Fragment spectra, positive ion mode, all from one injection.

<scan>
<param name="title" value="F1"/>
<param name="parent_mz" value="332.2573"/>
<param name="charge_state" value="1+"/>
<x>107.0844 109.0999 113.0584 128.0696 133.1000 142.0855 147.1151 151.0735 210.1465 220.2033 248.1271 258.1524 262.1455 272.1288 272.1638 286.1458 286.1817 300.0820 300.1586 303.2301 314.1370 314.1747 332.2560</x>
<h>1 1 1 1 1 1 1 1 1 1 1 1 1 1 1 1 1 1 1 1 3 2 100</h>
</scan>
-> Tentative composition C21H34NO2+. This scan alone may not settle the call. Retention 6.3 min.

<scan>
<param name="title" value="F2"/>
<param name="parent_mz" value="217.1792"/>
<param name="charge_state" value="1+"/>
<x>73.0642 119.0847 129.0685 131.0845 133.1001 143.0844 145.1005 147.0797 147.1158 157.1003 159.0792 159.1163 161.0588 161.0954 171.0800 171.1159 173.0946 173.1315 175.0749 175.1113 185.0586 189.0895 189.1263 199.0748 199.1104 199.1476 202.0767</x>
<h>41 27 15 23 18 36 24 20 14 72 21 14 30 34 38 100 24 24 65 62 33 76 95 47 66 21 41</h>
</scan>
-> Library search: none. No confident formula. Fragments with one fitting formula: 73.0642 C4H9O+. Retention 6.4 min.

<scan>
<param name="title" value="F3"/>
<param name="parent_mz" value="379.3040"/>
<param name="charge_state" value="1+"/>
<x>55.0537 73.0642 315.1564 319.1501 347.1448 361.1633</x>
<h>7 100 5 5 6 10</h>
<label>"C4H7+" "C4H9O+" "" "" "" ""</label>
</scan>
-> Tentative composition C20H43O6+. Retention 6.5 min.
Possible structures for C20H42O6 [M+H]+ (probability): 4-[4-[4-[4-(4-hydroxybutoxy)butoxy]butoxy]butoxy]butan-1-ol, OCCCCOCCCCOCCCCOCCCCOCCCCO: 49%; none of these: 51%

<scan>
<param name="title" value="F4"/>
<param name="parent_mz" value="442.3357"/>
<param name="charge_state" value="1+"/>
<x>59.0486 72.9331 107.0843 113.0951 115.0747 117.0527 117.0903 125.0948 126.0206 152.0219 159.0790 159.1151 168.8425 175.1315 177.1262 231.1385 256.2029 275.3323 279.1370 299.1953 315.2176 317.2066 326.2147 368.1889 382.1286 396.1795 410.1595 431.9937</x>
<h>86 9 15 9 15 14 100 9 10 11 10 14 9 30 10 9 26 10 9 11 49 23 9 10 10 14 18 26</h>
<label>"C3H7O+" "" "C8H11+" "C7H13O+" "C6H11O2+" "" "C6H13O2+" "C8H13O+" "" "" "C11H11O+" "C12H15+" "" "C9H19O3+" "C12H17O+" "" "" "" "" "" "" "" "C14H32NO7+" "" "" "" "" ""</label>
</scan>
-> Likely PPG (7), CC(O)COC(C)COC(C)COC(C)COC(C)COC(C)COC(C)CO (C21H44O8, [M+NH4]+). Likely class: Organooxygen compounds. Retention 6.5 min.
Possible structures for C21H44O8 [M+NH4]+ (probability): PPG (7), CC(O)COC(C)COC(C)COC(C)COC(C)COC(C)COC(C)CO: 79%; none of these: 21%

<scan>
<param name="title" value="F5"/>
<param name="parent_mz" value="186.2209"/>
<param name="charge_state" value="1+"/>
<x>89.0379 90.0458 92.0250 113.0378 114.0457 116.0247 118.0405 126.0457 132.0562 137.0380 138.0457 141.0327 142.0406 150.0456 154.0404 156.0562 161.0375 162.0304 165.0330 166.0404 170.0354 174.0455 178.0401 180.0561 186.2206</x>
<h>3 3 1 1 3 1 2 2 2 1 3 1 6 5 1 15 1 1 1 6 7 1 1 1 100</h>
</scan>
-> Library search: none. No confident formula. Retention 6.5 min.

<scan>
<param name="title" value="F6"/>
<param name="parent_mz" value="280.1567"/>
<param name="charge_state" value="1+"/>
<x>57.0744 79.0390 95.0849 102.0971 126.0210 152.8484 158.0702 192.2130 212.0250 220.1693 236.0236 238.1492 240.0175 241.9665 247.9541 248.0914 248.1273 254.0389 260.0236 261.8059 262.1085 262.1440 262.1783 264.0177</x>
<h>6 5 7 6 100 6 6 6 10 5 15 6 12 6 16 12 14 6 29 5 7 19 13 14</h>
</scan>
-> Ion formula C12H26NO4S+; adduct and structure open. This scan alone may not settle the call. Retention 6.6 min.

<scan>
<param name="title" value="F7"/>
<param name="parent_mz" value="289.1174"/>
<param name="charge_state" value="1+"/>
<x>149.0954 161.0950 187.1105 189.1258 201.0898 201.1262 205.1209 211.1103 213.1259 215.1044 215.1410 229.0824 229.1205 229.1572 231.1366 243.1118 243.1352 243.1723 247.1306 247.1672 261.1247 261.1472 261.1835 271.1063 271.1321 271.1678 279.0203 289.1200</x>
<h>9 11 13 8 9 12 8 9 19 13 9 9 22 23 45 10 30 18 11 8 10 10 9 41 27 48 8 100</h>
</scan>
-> Ion formula C15H17N2O4+; adduct and structure open. This scan alone may not settle the call. Retention 6.6 min.

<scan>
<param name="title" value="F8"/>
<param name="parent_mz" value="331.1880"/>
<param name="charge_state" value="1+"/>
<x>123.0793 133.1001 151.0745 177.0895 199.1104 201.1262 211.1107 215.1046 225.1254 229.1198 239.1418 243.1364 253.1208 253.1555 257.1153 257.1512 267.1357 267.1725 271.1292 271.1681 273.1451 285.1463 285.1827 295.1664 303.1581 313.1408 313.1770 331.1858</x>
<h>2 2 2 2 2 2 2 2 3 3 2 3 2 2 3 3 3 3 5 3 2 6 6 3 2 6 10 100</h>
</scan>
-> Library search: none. No confident formula. Neutral losses: H2O to 313.1770, 2 H2O to 295.1664, CH2O2 to 285.1827, C2H6O to 285.1463. Fragments with one fitting formula: 151.0745 C9H11O2+, 133.1001 C10H13+, 123.0793 C8H11O+. Retention 6.6 min.

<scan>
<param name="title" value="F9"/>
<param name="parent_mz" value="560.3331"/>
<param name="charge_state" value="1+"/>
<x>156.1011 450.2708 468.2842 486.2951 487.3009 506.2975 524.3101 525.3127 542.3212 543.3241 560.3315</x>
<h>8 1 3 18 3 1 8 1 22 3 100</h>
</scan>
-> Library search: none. No confident formula. Neutral losses: H2O to 542.3212, 2 H2O to 524.3101. Fragments with one fitting formula: 156.1011 C8H14NO2+. Retention 6.7 min.

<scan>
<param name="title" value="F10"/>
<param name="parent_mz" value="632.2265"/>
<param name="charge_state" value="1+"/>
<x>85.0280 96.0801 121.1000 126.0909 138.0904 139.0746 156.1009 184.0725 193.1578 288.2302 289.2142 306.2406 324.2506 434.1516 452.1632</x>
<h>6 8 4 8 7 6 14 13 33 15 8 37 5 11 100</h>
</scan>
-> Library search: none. No confident formula. Neutral losses: C6H12O6 to 452.1632. Fragments with one fitting formula: 156.1009 C8H14NO2+, 139.0746 C8H11O2+, 138.0904 C8H12NO+, 126.0909 C7H12NO+, 96.0801 C6H10N+, 85.0280 C4H5O2+. Retention 6.7 min.

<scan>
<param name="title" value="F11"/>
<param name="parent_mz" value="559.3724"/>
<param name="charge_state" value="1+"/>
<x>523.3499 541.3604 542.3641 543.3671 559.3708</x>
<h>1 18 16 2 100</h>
<label>"C32H47N2O4+ (loss of 2 H2O)" "C32H49N2O5+ (loss of H2O)" "" "" "C32H51N2O6+ precursor"</label>
</scan>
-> Tentative composition C32H51N2O6+. Retention 6.7 min.
Possible structures for C32H50N2O6 [M+H]+ (probability): CC1CC(C)CC(C)C(O)C(C#N)=CC=CCC(C2CCCC2C(=O)N2CCOCC2)OC(=O)CC(O)C(C)C1: 12%; CC1(C)CC(C(CC(=O)O)NC(=O)CON=C2C=C3CCC4C(CCC5(C)C4CCC5(C)O)C3(C)CC2)CCO1: 4%; none of these: 84%

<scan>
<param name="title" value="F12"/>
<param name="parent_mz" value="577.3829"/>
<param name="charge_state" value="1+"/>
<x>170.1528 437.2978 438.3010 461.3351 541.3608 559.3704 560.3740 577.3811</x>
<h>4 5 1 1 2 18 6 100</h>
<label>"C10H20NO+" "C24H41N2O5+" "" "C27H45N2O4+" "C32H49N2O5+ (loss of 2 H2O)" "C32H51N2O6+ (loss of H2O)" "" "C32H53N2O7+ precursor"</label>
</scan>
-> Tentative composition C32H53N2O7+. Retention 6.7 min.

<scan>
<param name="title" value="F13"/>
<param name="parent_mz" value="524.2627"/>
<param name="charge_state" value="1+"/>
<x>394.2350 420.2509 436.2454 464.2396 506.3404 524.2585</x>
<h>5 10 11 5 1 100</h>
<label>"C25H32NO3+" "C27H34NO3+" "C27H34NO4+ (loss of C3H4O3)" "C28H34NO5+ (loss of C2H4O2)" "" "C30H38NO7+ precursor"</label>
</scan>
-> Tentative composition C30H38NO7+. Retention 6.8 min.

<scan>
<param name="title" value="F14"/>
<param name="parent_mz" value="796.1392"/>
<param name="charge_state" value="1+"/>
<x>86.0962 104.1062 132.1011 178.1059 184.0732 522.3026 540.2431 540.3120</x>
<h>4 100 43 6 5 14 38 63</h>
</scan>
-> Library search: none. No confident formula. Fragments with one fitting formula: 132.1011 C6H14NO2+, 104.1062 C5H14NO+. Often a marker: 104.1062 (choline); isomers are possible. Retention 6.8 min.

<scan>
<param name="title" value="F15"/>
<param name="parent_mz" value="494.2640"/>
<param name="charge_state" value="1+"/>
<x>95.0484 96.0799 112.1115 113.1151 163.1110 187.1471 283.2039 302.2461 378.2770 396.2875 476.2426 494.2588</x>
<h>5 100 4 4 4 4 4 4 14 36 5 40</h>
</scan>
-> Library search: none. No confident formula. Fragments with one fitting formula: 96.0799 C6H10N+, 95.0484 C6H7O+. Retention 6.8 min.

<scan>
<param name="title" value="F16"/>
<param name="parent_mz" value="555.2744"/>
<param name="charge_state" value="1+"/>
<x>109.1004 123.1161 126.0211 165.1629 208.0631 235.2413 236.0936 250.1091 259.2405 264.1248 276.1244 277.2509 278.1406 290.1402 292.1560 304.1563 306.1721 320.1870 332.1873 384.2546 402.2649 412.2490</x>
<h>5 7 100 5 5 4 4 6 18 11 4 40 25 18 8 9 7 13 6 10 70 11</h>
<label>"C8H13+" "C9H15+" "C2H8NO3S+" "C12H21+" "C7H14NO4S+" "C17H31+" "C9H18NO4S+" "C10H20NO4S+" "C19H31+" "C11H22NO4S+" "C12H22NO4S+" "C19H33O+" "C12H24NO4S+" "C13H24NO4S+" "C13H26NO4S+" "C14H26NO4S+" "C14H28NO4S+" "C15H30NO4S+" "C16H30NO4S+" "C21H38NO3S+" "C21H40NO4S+" "C22H38NO4S+"</label>
</scan>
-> Ion C24H47N2O8S2+, likely [M+H]+ of C24H46N2O8S2; structure open. Retention 6.8 min.

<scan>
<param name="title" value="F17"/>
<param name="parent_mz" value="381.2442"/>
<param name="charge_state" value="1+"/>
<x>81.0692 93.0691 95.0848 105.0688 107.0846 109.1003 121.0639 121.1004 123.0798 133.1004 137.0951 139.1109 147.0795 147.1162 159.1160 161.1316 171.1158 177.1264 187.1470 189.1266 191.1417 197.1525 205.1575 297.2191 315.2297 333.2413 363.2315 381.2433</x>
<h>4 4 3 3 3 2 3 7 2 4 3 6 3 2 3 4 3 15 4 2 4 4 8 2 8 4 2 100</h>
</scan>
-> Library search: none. Candidate ion formulas, none certain: C22H37O3S+ (score 0.67, explains 100%). If C22H37O3S+: fragments: 333.2413 C21H33O3+, 315.2297 C21H31O2+, 297.2191 C21H29O+, 205.1575 C14H21O+, 197.1525 C12H21O2+, 191.1417 C13H19O+, 189.1266 C13H17O+, 187.1470 C14H19+, 177.1264 C12H17O+, 171.1158 C13H15+, 161.1316 C12H17+, 159.1160 C12H15+, 147.1162 C11H15+, 147.0795 C10H11O+, 139.1109 C9H15O+, 137.0951 C9H13O+, 133.1004 C10H13+, 123.0798 C8H11O+, 121.1004 C9H13+, 121.0639 C8H9O+, 109.1003 C8H13+, 107.0846 C8H11+, 105.0688 C8H9+, 95.0848 C7H11+, 93.0691 C7H9+, 81.0692 C6H9+. Neutral losses: H2O to 363.2315. Retention 6.9 min.

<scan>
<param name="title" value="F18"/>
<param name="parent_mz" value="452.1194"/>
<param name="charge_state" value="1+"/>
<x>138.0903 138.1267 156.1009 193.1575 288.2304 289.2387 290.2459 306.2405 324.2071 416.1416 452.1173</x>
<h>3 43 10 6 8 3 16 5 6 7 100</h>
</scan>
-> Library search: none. No confident formula. Neutral losses: HCl to 416.1416. Fragments with one fitting formula: 156.1009 C8H14NO2+, 138.1267 C9H16N+, 138.0903 C8H12NO+. Retention 7.0 min.

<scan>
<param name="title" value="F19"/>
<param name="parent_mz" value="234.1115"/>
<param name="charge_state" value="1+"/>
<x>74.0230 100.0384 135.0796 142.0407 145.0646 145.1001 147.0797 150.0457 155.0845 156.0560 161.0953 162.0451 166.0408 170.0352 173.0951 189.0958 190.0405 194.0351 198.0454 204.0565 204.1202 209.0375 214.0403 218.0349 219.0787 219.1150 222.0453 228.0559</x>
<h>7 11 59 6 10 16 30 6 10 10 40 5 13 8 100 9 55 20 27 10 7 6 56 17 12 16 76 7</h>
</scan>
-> Ion C13H16NO3+, likely [M+H]+ of C13H15NO3; structure open. Retention 7.0 min.

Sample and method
Source given for the study: environmental samples
Mass spectrometer: LTQ Orbitrap Elite
Study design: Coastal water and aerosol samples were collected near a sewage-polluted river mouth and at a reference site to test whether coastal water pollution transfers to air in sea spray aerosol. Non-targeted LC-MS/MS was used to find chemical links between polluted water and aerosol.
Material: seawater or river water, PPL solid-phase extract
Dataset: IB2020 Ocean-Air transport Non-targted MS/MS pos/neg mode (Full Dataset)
